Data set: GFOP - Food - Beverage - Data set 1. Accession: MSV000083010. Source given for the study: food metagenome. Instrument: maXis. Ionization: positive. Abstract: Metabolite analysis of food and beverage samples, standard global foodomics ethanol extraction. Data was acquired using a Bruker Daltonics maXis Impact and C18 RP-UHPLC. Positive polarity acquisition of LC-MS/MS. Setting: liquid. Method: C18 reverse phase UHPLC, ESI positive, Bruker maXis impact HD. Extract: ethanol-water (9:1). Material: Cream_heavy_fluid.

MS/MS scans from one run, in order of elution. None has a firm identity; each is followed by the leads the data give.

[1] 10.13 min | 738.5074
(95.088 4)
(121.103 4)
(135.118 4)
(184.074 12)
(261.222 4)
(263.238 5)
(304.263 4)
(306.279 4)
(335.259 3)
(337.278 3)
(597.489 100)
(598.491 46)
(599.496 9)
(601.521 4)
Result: Ion formula C41H73NO8P+; adduct and structure open.

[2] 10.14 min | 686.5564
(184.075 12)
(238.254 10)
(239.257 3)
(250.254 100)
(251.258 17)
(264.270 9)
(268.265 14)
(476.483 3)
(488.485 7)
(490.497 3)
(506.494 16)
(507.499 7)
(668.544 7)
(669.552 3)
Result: A weak lead: HexCer 33:1;O2, C39H75NO8, [M+H]+. (p = 0.56).
Peak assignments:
506.494 = C33H64NO2+
488.485 = C33H62NO+
268.265 = C17H34NO+
264.270 = C18H34N+
250.254 = C17H32N+
238.254 = C16H32N+
184.075 = C9H12O4+•

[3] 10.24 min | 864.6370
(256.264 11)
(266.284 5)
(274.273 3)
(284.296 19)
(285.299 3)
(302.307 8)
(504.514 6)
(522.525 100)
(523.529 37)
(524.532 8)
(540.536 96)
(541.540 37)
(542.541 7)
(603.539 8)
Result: A weak lead: Hex2Cer 34:0;O2, C46H89NO13, [M+H]+. (p = 0.63).
Peak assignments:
540.536 = C34H70NO3+
522.525 = C34H68NO2+
302.307 = C18H40NO2+
284.296 = C18H38NO+
256.264 = C16H34NO+

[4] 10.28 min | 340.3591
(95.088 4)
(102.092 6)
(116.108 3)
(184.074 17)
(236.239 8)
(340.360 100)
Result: By mass alone: 116.108 C6H14NO+, 102.092 C5H12NO+.

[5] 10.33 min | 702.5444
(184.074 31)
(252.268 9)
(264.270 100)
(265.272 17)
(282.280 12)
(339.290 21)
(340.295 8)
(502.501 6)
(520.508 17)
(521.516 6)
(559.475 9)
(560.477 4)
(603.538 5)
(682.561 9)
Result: Ion formula probably C39H77NO7P+. (p = 0.79).
Peak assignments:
603.538 = C39H71O4+
559.475 = C36H63O4+
502.501 = C34H64NO+
339.290 = C21H39O3+
282.280 = C18H36NO+
264.270 = C18H34N+
184.074 = C5H15NO4P+

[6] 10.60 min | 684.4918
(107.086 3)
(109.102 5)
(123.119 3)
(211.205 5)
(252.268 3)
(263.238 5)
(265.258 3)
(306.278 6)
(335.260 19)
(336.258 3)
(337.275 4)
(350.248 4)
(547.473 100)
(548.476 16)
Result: Not annotated.

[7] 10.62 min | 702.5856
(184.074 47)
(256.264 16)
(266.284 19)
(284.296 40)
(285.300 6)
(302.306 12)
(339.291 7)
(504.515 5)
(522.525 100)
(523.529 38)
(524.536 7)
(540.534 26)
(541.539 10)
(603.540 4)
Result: Precursor loses C6H10O5 to 540.534, C6H12O6 to 522.525.

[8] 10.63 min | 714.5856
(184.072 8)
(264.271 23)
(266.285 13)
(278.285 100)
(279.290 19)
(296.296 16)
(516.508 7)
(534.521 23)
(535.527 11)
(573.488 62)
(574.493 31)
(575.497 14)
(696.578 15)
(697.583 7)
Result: Precursor loses H2O to 696.578, C6H12O6 to 534.521.

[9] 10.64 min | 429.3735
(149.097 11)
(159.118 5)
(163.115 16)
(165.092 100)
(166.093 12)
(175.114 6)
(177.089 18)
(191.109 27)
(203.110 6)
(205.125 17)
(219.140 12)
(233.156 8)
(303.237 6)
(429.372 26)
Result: Ion formula C29H49O2+; adduct and structure open. A better scan would help confirm this. (p = 0.95).
Peak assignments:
429.372 = C29H49O2+ precursor
233.156 = C15H21O2+
219.140 = C14H19O2+
191.109 = C12H15O2+
165.092 = C10H13O2+
159.118 = C12H15+
149.097 = C10H13O+

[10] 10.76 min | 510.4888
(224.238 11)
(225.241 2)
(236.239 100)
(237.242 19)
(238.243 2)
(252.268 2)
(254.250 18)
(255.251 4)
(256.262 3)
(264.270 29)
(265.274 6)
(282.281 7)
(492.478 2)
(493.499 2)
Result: A weak lead: Cer 32:1;O2, C32H63NO3, [M+H]+. (p = 0.61).
Peak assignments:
282.281 = C18H36NO+
264.270 = C18H34N+
254.250 = C16H32NO+
236.239 = C16H30N+
224.238 = C15H30N+

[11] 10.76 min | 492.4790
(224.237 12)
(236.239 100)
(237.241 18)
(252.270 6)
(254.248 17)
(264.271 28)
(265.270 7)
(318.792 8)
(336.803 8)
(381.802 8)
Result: A weak lead: Cer 32:1;O2, C32H63NO3, [M+H-H2O]+. (p = 0.65).
Peak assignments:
264.271 = C18H34N+
254.248 = C16H32NO+
252.270 = C17H34N+
236.239 = C16H30N+

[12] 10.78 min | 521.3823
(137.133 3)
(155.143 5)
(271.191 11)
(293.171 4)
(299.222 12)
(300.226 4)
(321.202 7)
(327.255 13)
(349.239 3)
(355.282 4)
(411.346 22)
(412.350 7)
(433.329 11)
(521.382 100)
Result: Ion formula probably C29H54NaO6+.
Peak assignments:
521.382 = C29H54NaO6+ precursor
411.346 = C23H48NaO4+
355.282 = C19H40NaO4+
327.255 = C19H35O4+
271.191 = C15H27O4+
155.143 = C10H19O+
137.133 = C10H17+

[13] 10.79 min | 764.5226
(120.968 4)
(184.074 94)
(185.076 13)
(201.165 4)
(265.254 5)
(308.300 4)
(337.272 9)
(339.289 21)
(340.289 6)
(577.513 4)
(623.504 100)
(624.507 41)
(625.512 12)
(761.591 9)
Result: Ion formula C43H75NO8P+; adduct and structure open. (p = 0.99).
Peak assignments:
339.289 = C21H39O3+
265.254 = C18H33O+
201.165 = C15H21+
184.074 = C5H15NO4P+

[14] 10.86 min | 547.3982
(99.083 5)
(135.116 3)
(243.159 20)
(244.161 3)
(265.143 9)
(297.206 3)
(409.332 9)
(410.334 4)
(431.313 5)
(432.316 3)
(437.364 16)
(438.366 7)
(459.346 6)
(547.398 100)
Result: Ion formula probably C31H56NaO6+.
Peak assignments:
547.398 = C31H56NaO6+ precursor
459.346 = C27H48NaO4+
265.143 = C13H22NaO4+

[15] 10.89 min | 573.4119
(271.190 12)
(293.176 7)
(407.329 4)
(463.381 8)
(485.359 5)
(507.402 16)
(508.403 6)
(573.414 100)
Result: Ion formula C33H58NaO6+; adduct and structure open. A better scan would help confirm this. (p = 0.91).
Peak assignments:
573.414 = C33H58NaO6+ precursor
463.381 = C29H51O4+
407.329 = C27H44NaO+
293.176 = C17H25O4+
271.190 = C13H28NaO4+

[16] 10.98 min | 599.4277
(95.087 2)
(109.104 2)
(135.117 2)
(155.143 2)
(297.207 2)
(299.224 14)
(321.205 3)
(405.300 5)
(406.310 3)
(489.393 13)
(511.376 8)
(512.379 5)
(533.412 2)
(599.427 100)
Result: By mass alone: 135.117 C10H15+, 95.087 C7H11+. Ranked ion formulas (unconfirmed): C32H59N2O8+, score 0.20.

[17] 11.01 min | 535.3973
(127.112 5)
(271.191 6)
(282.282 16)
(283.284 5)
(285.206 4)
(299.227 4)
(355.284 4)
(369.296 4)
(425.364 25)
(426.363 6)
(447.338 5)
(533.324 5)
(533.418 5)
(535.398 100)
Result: Ion formula C30H56NaO6+; adduct and structure open. A better scan would help confirm this.

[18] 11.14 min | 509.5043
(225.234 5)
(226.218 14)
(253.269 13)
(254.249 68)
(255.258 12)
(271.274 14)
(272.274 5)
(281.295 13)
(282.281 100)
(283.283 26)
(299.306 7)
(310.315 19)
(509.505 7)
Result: Tentatively N-[2-(tetradecanoylamino)ethyl]hexadecanamide, CCCCCCCCCCCCCCCC(=O)NCCNC(=O)CCCCCCCCCCCCC or a related isomer (C32H64N2O2, [M+H]+). (p = 0.50).
Possible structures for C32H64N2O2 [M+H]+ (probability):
50% N-[2-(tetradecanoylamino)ethyl]hexadecanamide, CCCCCCCCCCCCCCCC(=O)NCCNC(=O)CCCCCCCCCCCCC
50% something else
Peak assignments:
509.505 = C32H65N2O2+ precursor
299.306 = C18H39N2O+
282.281 = C18H36NO+
254.249 = C16H32NO+
226.218 = C14H28NO+
225.234 = C14H29N2+

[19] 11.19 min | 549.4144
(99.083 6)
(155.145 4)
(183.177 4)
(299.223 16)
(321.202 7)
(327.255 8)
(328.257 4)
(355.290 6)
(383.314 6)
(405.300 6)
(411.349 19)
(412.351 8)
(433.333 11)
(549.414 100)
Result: Ion formula probably C31H58NaO6+.
Peak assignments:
549.414 = C31H58NaO6+ precursor
433.333 = C25H46NaO4+
405.300 = C23H42NaO4+
383.314 = C21H44NaO4+
327.255 = C19H35O4+
299.223 = C17H31O4+
155.145 = C10H19O+

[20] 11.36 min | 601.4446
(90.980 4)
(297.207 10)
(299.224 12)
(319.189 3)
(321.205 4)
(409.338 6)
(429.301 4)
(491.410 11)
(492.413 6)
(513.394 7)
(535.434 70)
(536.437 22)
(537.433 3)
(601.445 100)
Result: Ion formula probably C35H62NaO6+.
Peak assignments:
601.445 = C35H62NaO6+ precursor
535.434 = C31H60NaO5+
429.301 = C25H42NaO4+
321.205 = C17H30NaO4+
319.189 = C17H28NaO4+
299.224 = C17H31O4+
90.980 = C3NaO2+

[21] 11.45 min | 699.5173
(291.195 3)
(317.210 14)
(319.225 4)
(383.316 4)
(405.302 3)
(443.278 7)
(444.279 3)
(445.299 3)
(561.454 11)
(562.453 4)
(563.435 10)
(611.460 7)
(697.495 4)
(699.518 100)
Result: Ion formula probably C41H72NaO7+. (p = 0.69).
Peak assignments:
699.518 = C41H72NaO7+ precursor
445.299 = C27H41O5+
443.278 = C25H40NaO5+
405.302 = C25H41O4+
319.225 = C18H32NaO3+
317.210 = C18H30NaO3+
291.195 = C16H28NaO3+

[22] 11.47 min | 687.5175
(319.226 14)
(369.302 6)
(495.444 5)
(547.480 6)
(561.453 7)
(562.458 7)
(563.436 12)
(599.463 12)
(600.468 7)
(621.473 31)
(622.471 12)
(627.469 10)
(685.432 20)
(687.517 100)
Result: Likely inorganic or metal-containing ion. A better scan would help confirm this. (p = 0.61)

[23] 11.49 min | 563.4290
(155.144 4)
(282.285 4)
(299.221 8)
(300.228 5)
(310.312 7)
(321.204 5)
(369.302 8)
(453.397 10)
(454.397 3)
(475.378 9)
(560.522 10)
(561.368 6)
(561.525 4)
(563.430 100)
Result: Ion formula probably C32H60NaO6+.
Peak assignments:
563.430 = C32H60NaO6+ precursor
475.378 = C28H52NaO4+
453.397 = C28H53O4+
321.204 = C17H30NaO4+
299.221 = C15H32NaO4+
155.144 = C10H19O+

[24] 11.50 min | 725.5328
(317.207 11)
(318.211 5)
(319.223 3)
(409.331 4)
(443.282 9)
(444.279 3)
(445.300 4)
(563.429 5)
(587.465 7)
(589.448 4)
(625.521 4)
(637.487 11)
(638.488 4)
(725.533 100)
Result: Ion formula probably C43H74NaO7+. A better scan would help confirm this. (p = 0.72).
Peak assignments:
725.533 = C43H74NaO7+ precursor
563.429 = C32H60NaO6+
445.300 = C27H41O5+
443.282 = C27H39O5+

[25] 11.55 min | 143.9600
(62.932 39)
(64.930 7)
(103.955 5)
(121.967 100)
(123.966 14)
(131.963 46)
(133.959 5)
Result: Likely inorganic or metal-containing ion. (p = 0.80)

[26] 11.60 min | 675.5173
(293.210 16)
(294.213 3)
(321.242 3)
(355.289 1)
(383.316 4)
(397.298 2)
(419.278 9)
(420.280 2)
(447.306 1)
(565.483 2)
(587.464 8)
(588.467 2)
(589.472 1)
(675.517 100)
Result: Ion formula probably C39H72NaO7+.
Peak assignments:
675.517 = C39H72NaO7+ precursor
419.278 = C23H40NaO5+
397.298 = C23H41O5+
321.242 = C18H34NaO3+
293.210 = C16H30NaO3+

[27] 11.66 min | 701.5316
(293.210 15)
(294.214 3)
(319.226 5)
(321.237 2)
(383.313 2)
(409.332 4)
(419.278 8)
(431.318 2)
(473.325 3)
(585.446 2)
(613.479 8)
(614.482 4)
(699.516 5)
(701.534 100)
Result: Ion formula probably C41H74NaO7+.
Peak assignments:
701.534 = C41H74NaO7+ precursor
473.325 = C27H46NaO5+
419.278 = C23H40NaO5+
319.226 = C18H32NaO3+
293.210 = C16H30NaO3+

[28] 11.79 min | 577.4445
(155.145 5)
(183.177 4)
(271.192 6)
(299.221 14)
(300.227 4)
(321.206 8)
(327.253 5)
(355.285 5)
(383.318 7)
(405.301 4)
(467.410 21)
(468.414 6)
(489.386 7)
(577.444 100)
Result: Ion formula probably C33H62NaO6+.
Peak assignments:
577.444 = C33H62NaO6+ precursor
405.301 = C23H42NaO4+
383.318 = C23H43O4+
327.253 = C17H36NaO4+
321.206 = C17H30NaO4+
299.221 = C15H32NaO4+
271.192 = C15H27O4+

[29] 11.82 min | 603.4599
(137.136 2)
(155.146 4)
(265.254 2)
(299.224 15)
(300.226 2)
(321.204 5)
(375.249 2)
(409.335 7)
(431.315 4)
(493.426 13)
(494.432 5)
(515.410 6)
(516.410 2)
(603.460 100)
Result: Ion formula probably C35H64NaO6+.
Peak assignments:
603.460 = C35H64NaO6+ precursor
431.315 = C25H44NaO4+
409.335 = C25H45O4+
321.204 = C17H30NaO4+
299.224 = C17H31O4+
265.254 = C18H33O+
